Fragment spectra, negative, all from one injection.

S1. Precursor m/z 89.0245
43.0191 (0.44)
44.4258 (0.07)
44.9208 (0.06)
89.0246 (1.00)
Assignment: Neutral losses: CH2O2 to 43.0191. Ion formula C3H5O3-; adduct and structure open. This scan alone may not settle the call. Estimated probability 0.98. RT 16.9 min. CE 77.

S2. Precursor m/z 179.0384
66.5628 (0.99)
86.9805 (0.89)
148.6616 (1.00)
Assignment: Ion formula probably C6H11O4S-. This scan alone may not settle the call. Much of the strong signal is not assigned to this ion. RT 16.9 min. CE 77.

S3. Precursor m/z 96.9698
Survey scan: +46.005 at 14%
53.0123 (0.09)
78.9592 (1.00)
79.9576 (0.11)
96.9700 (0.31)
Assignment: Neutral losses: H2O to 78.9592. Ion formula probably CH2ClO3-. This scan alone may not settle the call. Estimated probability 0.87. RT 16.9 min. CE 77.
Chance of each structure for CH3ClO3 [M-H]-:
chloromethanetriol, OC(O)(O)Cl: 21%
not listed: 79%

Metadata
Organism or sample type: Escherichia coli
MS platform: Thermo Orbitrap Exploris 240
Sample: material: bacterial cell pellet; dose: 4x MIC; strain: clinical isolate; time: 4 h
Title: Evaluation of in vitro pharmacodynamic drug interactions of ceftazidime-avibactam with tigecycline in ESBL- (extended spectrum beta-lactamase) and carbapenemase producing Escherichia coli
